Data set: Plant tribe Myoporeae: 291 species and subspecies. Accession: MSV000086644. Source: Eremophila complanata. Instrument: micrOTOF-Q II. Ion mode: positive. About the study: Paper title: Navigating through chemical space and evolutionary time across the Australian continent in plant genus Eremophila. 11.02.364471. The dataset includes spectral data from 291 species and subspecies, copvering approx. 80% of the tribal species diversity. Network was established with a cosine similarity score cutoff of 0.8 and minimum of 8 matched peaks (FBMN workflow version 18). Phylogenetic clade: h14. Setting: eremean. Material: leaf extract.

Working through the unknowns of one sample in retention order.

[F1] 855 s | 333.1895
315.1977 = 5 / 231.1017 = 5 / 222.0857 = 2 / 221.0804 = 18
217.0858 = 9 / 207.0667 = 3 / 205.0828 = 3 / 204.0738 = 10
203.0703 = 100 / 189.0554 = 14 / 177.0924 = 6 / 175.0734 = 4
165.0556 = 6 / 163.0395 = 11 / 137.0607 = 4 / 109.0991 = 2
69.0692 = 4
Reads as metal adduct ion. Confidence 0.58.

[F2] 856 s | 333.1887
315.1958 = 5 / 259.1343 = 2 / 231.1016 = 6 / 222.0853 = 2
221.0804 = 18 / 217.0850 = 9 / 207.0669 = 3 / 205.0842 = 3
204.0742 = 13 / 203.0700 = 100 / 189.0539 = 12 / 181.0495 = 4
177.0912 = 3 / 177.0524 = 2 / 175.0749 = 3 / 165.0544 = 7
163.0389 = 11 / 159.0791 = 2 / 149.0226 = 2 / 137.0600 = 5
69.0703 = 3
Reads as metal adduct ion. Confidence 0.58.

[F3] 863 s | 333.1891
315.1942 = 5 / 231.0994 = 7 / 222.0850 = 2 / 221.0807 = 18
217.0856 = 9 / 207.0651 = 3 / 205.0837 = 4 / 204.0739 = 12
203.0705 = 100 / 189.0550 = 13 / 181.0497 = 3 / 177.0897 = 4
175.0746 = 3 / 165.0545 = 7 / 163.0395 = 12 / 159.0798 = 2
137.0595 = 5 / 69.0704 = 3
Reads as metal adduct ion. Confidence 0.58.

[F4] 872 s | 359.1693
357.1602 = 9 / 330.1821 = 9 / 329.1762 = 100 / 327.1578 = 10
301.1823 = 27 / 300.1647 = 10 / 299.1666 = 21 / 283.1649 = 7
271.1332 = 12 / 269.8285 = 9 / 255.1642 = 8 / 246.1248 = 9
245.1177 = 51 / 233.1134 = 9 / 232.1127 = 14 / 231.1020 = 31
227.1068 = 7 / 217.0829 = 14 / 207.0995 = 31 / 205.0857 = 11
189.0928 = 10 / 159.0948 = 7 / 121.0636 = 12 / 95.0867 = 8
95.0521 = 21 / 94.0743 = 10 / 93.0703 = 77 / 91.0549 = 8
Reads as metal adduct ion. Confidence 0.53.

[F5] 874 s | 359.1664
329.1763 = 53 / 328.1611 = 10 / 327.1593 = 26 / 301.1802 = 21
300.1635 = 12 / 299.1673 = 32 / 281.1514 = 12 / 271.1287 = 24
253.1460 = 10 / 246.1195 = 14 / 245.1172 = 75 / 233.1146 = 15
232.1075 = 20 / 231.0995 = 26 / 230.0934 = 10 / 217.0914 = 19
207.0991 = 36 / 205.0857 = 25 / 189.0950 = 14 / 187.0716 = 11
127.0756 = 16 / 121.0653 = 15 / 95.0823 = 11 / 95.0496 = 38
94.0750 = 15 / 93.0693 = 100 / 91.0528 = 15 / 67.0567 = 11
Reads as metal adduct ion. Confidence 0.53.

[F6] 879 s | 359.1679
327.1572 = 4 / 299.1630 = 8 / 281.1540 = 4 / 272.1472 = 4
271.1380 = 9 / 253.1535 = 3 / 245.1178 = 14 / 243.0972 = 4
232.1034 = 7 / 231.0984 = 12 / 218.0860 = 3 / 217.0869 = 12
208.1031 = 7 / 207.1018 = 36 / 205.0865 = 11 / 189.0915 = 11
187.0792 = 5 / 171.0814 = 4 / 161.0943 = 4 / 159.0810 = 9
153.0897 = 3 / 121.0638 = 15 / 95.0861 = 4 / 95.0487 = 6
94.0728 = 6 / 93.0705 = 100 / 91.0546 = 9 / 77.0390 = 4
Likely calcium adduct ion: CaC17H32O3Cl+. Confidence 0.51.

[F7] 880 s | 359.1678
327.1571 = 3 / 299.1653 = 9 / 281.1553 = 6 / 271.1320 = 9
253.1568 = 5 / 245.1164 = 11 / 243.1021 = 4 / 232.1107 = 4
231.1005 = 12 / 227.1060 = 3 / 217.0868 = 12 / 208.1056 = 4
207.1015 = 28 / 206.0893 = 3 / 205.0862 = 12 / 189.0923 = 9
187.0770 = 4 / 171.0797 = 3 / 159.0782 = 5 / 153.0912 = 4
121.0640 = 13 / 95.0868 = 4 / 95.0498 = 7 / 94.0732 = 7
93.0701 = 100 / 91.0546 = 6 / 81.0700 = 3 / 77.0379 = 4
Likely calcium adduct ion: CaC17H32O3Cl+. Confidence 0.51.

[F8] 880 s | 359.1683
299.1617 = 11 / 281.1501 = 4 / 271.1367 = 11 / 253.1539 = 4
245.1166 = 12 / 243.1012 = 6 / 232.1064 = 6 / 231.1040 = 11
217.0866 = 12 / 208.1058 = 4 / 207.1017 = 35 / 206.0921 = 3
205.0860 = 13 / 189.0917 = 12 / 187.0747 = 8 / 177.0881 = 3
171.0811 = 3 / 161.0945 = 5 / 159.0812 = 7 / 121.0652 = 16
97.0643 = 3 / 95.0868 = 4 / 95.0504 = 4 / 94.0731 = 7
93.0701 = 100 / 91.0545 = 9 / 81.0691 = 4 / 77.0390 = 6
Likely calcium adduct ion: CaC17H32O3Cl+. Confidence 0.51.

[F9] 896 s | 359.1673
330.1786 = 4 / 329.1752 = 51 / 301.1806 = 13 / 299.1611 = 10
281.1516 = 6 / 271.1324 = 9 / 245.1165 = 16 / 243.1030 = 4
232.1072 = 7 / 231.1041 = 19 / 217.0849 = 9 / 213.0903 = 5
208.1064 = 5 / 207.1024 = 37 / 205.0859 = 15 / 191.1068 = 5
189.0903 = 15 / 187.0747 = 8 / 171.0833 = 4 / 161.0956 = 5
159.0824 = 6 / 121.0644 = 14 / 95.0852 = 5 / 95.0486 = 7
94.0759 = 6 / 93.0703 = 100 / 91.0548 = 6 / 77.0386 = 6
Likely calcium adduct ion: CaC17H32O3Cl+. Confidence 0.51.

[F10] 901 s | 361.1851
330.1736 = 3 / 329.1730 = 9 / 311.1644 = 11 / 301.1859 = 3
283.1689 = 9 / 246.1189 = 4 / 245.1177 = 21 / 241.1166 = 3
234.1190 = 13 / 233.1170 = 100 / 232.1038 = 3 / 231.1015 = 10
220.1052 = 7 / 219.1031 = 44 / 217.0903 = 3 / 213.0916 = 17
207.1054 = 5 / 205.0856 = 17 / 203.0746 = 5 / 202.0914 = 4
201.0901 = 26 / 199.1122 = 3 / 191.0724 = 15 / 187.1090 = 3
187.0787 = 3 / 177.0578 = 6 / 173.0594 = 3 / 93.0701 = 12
Tentative composition C17H29O8+. The call may need more than this one scan. Confidence 0.67.
Peaks: 245.1177 C15H17O3+; 233.1170 C14H17O3+; 231.1015 C14H15O3+; 213.0916 C14H13O2+; 93.0701 C7H9+

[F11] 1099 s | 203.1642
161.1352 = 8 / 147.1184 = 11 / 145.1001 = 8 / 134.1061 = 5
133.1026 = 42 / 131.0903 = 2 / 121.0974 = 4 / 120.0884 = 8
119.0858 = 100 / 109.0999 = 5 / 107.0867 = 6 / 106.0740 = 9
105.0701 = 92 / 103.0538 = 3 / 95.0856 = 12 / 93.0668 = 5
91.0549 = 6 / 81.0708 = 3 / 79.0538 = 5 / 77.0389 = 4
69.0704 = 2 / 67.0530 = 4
Ion formula C11H23O3+; adduct and structure open. This scan alone may not settle the call. Confidence 0.95.
Peaks: 133.1026 C10H13+ (CH10O3 lost); 119.0858 C9H11+ (C2H12O3 lost); 109.0999 C8H13+ (C3H10O3 lost); 107.0867 C8H11+ (C3H12O3 lost); 105.0701 C8H9+ (C3H14O3 lost); 95.0856 C7H11+; 91.0549 C7H7+; 79.0538 C6H7+
